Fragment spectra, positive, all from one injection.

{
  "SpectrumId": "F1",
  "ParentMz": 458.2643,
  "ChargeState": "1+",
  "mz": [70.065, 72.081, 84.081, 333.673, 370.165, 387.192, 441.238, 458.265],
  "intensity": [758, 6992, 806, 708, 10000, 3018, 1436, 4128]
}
Likely formula C25H35N3O5 ([M+H]+, ion C25H36N3O5+). A better scan would help confirm this. RT 2.5 min.
Assigned peaks: 70.065 = C4H8N+; 72.081 = C4H10N+; 84.081 = C5H10N+; 370.165 = C21H24NO5+ (loss of C4H12N2); 387.192 = C21H27N2O5+ (loss of C4H9N); 441.238 = C25H33N2O5+ (loss of NH3); 458.265 = precursor

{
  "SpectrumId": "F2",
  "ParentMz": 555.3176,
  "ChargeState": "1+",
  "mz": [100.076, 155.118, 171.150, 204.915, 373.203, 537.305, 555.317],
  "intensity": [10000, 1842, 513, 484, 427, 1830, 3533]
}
Ion formula probably C30H43N4O6+. A better scan would help confirm this. RT 2.5 min.
Assigned peaks: 100.076 = C5H10NO+; 155.118 = C8H15N2O+; 171.150 = C9H19N2O+; 537.305 = C30H41N4O5+ (loss of H2O); 555.317 = precursor

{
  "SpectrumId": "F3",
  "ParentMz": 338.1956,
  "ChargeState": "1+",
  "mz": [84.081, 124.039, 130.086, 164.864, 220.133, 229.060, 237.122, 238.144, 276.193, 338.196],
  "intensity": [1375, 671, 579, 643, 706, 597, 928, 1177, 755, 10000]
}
Ion formula probably C18H28NO5+. RT 2.5 min.
Assigned peaks: 84.081 = C5H10N+; 124.039 = C6H6NO2+; 130.086 = C6H12NO2+; 220.133 = C13H18NO2+; 238.144 = C13H20NO3+; 338.196 = precursor
Candidates for C18H27NO5 [M+H]+, with the chance of each: 3,6-tigloyloxy-7-hydroxytropane, CC=C(C)C(=O)OC1CC2C(O)C(OC(=O)C(C)=CC)C(C1)N2C, p=43%; COc1cc(CCCOC(=O)C2CCCCN2)cc(OC)c1OC, p=3%; something else, p=54%

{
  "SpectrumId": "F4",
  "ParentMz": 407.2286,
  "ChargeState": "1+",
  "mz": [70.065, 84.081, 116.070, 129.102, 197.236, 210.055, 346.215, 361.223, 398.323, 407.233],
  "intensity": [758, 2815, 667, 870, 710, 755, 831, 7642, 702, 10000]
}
Neutral losses: CH2O2 to 361.223. Small ions: 129.102 C6H13N2O+, 116.070 C5H10NO2+, 84.081 C5H10N+, 70.065 C4H8N+. Commonly read as 84.081 (lysine or pipecolate immonium), though other structures fit. Ranked ion formulas (unconfirmed): C20H31N4O5+, score 0.33. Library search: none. RT 2.5 min.

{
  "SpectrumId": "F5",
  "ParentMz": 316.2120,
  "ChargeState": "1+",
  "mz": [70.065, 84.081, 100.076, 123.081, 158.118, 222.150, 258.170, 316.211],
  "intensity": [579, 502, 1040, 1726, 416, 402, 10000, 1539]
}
Ion formula probably C16H30NO5+. RT 2.5 min.
Assigned peaks: 70.065 = C4H8N+; 84.081 = C5H10N+; 100.076 = C5H10NO+; 123.081 = C8H11O+; 222.150 = C13H20NO2+ (loss of C3H10O3); 258.170 = C13H24NO4+ (loss of C3H6O); 316.211 = precursor

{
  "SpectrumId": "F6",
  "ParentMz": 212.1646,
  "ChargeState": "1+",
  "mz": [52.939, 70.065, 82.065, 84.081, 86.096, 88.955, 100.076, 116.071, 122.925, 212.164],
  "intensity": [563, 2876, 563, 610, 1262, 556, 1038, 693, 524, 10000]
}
Ion formula probably C12H22NO2+. RT 2.6 min.
Assigned peaks: 70.065 = C4H8N+; 82.065 = C5H8N+; 84.081 = C5H10N+; 86.096 = C5H12N+; 100.076 = C5H10NO+; 116.071 = C5H10NO2+ (loss of C7H12); 212.164 = precursor

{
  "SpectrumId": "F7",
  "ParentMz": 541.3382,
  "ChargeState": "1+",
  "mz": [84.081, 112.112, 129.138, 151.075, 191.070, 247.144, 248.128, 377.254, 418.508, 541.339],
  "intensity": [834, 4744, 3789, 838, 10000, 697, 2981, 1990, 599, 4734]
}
Likely formula C30H44N4O5 ([M+H]+, ion C30H45N4O5+). RT 2.6 min.
Assigned peaks: 84.081 = C5H10N+; 112.112 = C7H14N+; 129.138 = C7H17N2+; 151.075 = C9H11O2+; 191.070 = C11H11O3+; 247.144 = C14H19N2O2+; 248.128 = C14H18NO3+; 377.254 = C20H33N4O3+; 541.339 = precursor

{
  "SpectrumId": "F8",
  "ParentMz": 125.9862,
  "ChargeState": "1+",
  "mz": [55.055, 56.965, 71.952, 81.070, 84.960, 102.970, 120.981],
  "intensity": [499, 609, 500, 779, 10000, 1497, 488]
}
Reads as calcium adduct ion (CaC3H4NO2+). RT 2.6 min.

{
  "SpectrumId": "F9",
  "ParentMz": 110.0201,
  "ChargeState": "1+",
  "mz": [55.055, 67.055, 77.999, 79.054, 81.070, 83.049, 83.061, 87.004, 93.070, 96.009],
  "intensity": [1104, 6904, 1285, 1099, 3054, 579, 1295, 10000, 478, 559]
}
Reads as magnesium adduct ion (MgC2H4N3O+). A better scan would help confirm this. RT 2.6 min.

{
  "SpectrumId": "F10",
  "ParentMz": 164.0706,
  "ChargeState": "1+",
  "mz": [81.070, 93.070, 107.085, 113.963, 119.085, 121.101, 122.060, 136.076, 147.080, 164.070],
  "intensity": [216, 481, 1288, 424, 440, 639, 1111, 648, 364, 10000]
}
Composition C9H10NO2+; not identified further. RT 2.6 min.

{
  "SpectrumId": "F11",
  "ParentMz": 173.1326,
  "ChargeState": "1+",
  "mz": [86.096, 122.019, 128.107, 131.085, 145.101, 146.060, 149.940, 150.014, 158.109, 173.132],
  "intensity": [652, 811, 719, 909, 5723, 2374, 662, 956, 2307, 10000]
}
Neutral losses: C2H4 to 145.101, C3H6 to 131.085. Small ions: 145.101 C11H13+, 131.085 C10H11+. No formula scored well. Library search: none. RT 2.6 min.

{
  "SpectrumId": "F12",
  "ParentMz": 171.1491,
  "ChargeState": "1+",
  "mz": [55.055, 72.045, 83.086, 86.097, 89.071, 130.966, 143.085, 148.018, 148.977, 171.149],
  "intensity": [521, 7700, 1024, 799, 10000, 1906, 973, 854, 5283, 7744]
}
Tentatively 3-Cyclohexyl-1,1-dimethylurea, CN(C)C(=O)NC1CCCCC1 (C9H18N2O, [M+H]+). RT 2.6 min.
Assigned peaks: 55.055 = C4H7+; 72.045 = C3H6NO+ (loss of C6H13N); 83.086 = C6H11+ (loss of C3H8N2O); 86.097 = C5H12N+ (loss of C4H7NO); 89.071 = C3H9N2O+ (loss of C6H10); 171.149 = precursor
Candidates for C9H18N2O [M+H]+, with the chance of each: 3-Cyclohexyl-1,1-dimethylurea, CN(C)C(=O)NC1CCCCC1, p=57%; something else, p=43%

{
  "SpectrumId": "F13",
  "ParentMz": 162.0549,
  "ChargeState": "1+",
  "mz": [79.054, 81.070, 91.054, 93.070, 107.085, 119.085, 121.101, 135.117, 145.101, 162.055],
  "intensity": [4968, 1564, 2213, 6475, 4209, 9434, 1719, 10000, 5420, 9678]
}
Ion formula probably C9H8NO2+. Some main peaks are unassigned, so the spectrum may be mixed. RT 2.7 min.

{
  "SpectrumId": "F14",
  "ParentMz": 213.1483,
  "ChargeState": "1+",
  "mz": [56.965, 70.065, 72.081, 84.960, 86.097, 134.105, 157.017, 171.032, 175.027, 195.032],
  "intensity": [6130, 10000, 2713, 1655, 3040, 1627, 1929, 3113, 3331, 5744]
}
No formula scored well. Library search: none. RT 2.7 min.

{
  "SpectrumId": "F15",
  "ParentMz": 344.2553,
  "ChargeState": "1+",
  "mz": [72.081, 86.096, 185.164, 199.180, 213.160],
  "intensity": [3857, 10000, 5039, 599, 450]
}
[M+H]+ of C17H33N3O4; a weak lead is Val-Leu-Ile, CCC(C)C(NC(=O)C(CC(C)C)NC(=O)C(N)C(C)C)C(=O)O or something close to it. Likely class: Polypeptides. RT 2.8 min.
Assigned peaks: 72.081 = C4H10N+; 86.096 = C5H12N+; 185.164 = C10H21N2O+; 199.180 = C11H23N2O+; 213.160 = C11H21N2O2+
Candidates for C17H33N3O4 [M+H]+, with the chance of each: Val-Ile-Ile, CCC(C)C(NC(=O)C(NC(=O)C(N)C(C)C)C(C)CC)C(=O)O, p=6%; Val-Ile-Leu, CCC(C)C(NC(=O)C(N)C(C)C)C(=O)NC(CC(C)C)C(=O)O, p=4%; Val-Leu-Ile, CCC(C)C(NC(=O)C(CC(C)C)NC(=O)C(N)C(C)C)C(=O)O, p=3%; something else, p=87%

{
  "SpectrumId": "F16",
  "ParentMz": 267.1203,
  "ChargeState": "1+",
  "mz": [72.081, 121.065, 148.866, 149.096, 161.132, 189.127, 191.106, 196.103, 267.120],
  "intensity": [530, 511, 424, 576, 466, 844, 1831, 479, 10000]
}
Small ions: 72.081 C4H10N+. No formula scored well. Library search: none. RT 2.8 min.

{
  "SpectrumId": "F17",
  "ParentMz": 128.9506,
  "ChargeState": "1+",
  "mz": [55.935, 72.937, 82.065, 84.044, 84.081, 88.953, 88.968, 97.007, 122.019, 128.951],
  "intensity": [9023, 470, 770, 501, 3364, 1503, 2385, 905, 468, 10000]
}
Likely inorganic or metal-containing ion. RT 2.8 min.

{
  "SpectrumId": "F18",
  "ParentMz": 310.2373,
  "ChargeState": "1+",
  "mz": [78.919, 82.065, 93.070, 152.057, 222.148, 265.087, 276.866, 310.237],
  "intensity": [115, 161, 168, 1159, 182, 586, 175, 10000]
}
Composition C18H32NO3+; not identified further. A better scan would help confirm this. RT 2.8 min.

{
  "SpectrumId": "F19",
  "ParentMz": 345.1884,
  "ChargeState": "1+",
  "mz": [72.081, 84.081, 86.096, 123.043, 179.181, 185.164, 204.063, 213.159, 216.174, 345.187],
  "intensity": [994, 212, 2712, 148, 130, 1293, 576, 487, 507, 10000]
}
Small ions: 86.096 C5H12N+, 84.081 C5H10N+, 72.081 C4H10N+. Commonly read as 86.096 (leucine or isoleucine immonium), though other structures fit. No formula scored well. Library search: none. RT 2.9 min.

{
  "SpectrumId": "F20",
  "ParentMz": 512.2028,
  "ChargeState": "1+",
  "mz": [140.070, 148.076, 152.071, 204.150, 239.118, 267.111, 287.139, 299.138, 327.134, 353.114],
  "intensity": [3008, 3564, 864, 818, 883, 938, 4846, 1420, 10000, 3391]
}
Ion formula probably C26H30N3O8+. RT 2.9 min.
Assigned peaks: 140.070 = C7H10NO2+; 148.076 = C9H10NO+; 152.071 = C8H10NO2+; 204.150 = C12H18N3+; 239.118 = C15H15N2O+; 287.139 = C16H19N2O3+; 299.138 = C17H19N2O3+; 327.134 = C18H19N2O4+; 353.114 = C19H17N2O5+

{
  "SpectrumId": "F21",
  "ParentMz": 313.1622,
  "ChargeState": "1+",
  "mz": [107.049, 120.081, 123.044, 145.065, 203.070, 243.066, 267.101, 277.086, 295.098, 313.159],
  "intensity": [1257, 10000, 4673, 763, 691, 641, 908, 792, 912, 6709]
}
Small ions: 120.081 C8H10N+. Commonly read as 120.081 (phenylalanine immonium), though other structures fit. No formula scored well. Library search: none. RT 2.9 min.

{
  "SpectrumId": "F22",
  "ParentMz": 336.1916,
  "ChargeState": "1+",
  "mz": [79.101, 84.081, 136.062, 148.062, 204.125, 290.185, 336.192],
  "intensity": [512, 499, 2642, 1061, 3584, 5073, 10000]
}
Likely formula C17H25N3O4 ([M+H]+, ion C17H26N3O4+). A better scan would help confirm this. RT 2.9 min.
Assigned peaks: 84.081 = C5H10N+; 148.062 = C8H8N2O+•; 204.125 = C12H16N2O+•; 290.185 = C16H24N3O2+ (loss of CH2O2); 336.192 = precursor
Candidates for C17H25N3O4 [M+H]+, with the chance of each: Ile-Gly-Phe, CCC(C)C(N)C(=O)NCC(=O)NC(Cc1ccccc1)C(=O)O, p=42%; Leu-Gly-Phe, CC(C)CC(N)C(=O)NCC(=O)NC(Cc1ccccc1)C(=O)O, p=11%; something else, p=47%

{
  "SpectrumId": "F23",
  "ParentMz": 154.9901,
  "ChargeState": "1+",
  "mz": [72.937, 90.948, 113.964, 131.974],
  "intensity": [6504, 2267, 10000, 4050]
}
Likely inorganic or metal-containing ion. RT 2.9 min.

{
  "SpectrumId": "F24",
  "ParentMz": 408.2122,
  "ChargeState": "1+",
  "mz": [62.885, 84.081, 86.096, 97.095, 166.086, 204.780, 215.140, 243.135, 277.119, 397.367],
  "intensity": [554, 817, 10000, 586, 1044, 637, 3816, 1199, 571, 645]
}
[M+H]+ of C20H29N3O6; a weak lead is Ile-Glu-Phe, CCC(C)C(N)C(=O)NC(CCC(=O)O)C(=O)NC(Cc1ccccc1)C(=O)O or something close to it. RT 2.9 min.
Assigned peaks: 84.081 = C5H10N+; 86.096 = C5H12N+; 166.086 = C9H12NO2+; 215.140 = C10H19N2O3+; 243.135 = C11H19N2O4+; 277.119 = C14H17N2O4+
Candidates for C20H29N3O6 [M+H]+, with the chance of each: Ile-Glu-Phe, CCC(C)C(N)C(=O)NC(CCC(=O)O)C(=O)NC(Cc1ccccc1)C(=O)O, p=34%; Leu-Glu-Phe, CC(C)CC(N)C(=O)NC(CCC(=O)O)C(=O)NC(Cc1ccccc1)C(=O)O, p=9%; Glu-Ile-Phe, CCC(C)C(NC(=O)C(N)CCC(=O)O)C(=O)NC(Cc1ccccc1)C(=O)O, p=4%; something else, p=53%

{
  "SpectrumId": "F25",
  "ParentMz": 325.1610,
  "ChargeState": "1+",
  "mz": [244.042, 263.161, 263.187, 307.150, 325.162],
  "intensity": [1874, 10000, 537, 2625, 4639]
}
Ion formula probably C15H26NaO6+. This ion alone may not settle the call. RT 3.0 min.
Assigned peaks: 263.161 = C14H24NaO3+ (loss of CH2O3); 307.150 = C15H24NaO5+ (loss of H2O); 325.162 = precursor

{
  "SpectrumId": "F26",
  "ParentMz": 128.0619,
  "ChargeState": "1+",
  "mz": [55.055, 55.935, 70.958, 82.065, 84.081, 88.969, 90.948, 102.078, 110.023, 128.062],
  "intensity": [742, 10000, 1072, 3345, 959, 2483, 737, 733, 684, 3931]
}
Likely inorganic or metal-containing ion. A better scan would help confirm this. RT 3.0 min.

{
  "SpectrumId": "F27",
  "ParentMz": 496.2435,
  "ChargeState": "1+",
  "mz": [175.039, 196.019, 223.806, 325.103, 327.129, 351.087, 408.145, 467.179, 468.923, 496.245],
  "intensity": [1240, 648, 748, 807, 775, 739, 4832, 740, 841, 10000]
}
Ion formula probably C27H34N3O6+. RT 3.0 min.
Assigned peaks: 175.039 = C10H7O3+; 351.087 = C20H15O6+; 408.145 = C23H22NO6+ (loss of C4H12N2); 496.245 = precursor
Candidates for C27H33N3O6 [M+H]+, with the chance of each: COc1ccc2cc1Oc1cc(cc(OC)c1O)C=CC(=O)NCCCCNCCCNC(=O)C=C2, p=9%; COc1cc2cc(OC)c1C=CC(=O)NCCCCNCCCNC(=O)C=Cc1ccc(O)c(c1)O2, p=3%; something else, p=88%

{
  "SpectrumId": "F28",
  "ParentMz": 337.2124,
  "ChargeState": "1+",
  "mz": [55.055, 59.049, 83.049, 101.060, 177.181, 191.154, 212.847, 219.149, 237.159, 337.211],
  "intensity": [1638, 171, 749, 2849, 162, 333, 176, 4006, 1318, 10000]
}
Ion formula probably C18H29N2O4+. A better scan would help confirm this. RT 3.0 min.
Assigned peaks: 55.055 = C4H7+; 59.049 = C3H7O+; 83.049 = C5H7O+; 101.060 = C5H9O2+; 191.154 = C12H19N2+; 219.149 = C13H19N2O+; 237.159 = C13H21N2O2+; 337.211 = precursor

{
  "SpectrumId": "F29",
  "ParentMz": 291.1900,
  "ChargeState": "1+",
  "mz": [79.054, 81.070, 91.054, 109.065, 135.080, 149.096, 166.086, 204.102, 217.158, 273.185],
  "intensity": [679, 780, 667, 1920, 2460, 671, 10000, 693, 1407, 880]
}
Small ions: 91.054 C7H7+, 81.070 C6H9+, 79.054 C6H7+. No formula scored well. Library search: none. RT 3.0 min.

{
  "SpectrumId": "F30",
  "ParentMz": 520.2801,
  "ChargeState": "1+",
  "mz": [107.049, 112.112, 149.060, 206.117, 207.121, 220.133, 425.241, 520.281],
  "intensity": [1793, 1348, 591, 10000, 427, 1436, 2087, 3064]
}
Ion formula probably C30H38N3O5+. A better scan would help confirm this. RT 3.0 min.
Assigned peaks: 107.049 = C7H7O+; 112.112 = C7H14N+; 149.060 = C9H9O2+; 206.117 = C12H16NO2+; 220.133 = C13H18NO2+; 425.241 = C25H33N2O4+ (loss of C5H5NO); 520.281 = precursor

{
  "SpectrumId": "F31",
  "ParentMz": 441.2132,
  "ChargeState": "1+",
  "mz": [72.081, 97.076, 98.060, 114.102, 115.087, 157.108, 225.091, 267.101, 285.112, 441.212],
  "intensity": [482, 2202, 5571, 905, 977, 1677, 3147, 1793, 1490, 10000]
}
Likely formula C23H28N4O5 ([M+H]+, ion C23H29N4O5+). RT 3.1 min.
Assigned peaks: 72.081 = C4H10N+; 97.076 = C5H9N2+; 98.060 = C5H8NO+; 114.102 = C5H12N3+; 115.087 = C5H11N2O+; 157.108 = C6H13N4O+; 225.091 = C15H13O2+; 267.101 = C17H15O3+; 285.112 = C17H17O4+; 441.212 = precursor
Candidates for C23H28N4O5 [M+H]+, with the chance of each: N=C(N)NCCCCNC(=O)C1c2cc(CCC(=O)O)ccc2OC1c1ccc(O)cc1 (in silico), p=13%; N=C(N)NCCCCNC(=O)C1C(c2ccc(O)cc2)C(C(=O)O)C1c1ccc(O)cc1 (in silico), p=3%; something else, p=84%

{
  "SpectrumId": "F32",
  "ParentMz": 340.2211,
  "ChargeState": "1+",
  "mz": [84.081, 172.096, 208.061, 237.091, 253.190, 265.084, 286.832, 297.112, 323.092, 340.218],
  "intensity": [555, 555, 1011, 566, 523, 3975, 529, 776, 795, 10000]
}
Small ions: 84.081 C5H10N+. No formula scored well. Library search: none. RT 3.1 min.

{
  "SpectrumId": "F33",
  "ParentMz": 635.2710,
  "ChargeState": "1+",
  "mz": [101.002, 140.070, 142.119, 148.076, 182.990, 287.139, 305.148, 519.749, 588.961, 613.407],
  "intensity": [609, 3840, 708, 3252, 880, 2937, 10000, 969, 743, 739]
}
Likely formula C31H40N2O12 ([M+H]+, ion C31H41N2O12+). The selected precursor is its M+2 isotope peak. RT 3.1 min.

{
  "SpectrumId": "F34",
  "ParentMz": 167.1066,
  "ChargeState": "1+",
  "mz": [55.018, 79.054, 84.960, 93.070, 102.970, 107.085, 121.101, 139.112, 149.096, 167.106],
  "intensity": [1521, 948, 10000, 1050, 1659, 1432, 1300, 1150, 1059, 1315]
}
Composition C10H15O2+; not identified further. Some main peaks are unassigned, so the spectrum may be mixed. RT 3.1 min.

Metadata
Organism: Mus musculus
MS platform: Q Exactive
Study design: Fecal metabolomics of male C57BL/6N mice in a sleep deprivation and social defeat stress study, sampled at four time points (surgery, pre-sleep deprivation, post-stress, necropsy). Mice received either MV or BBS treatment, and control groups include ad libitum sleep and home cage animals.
Extract: methanol-water (1:1)
Treatment: BBS (control)
Method: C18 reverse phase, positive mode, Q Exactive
Time: necropsy
Latitude and longitude as deposited: 42.06 N, 87.67 W
Material: stool
Strain: C57BL/6N
Sleep: ad libitum
Data set: ONR Primary - Stool
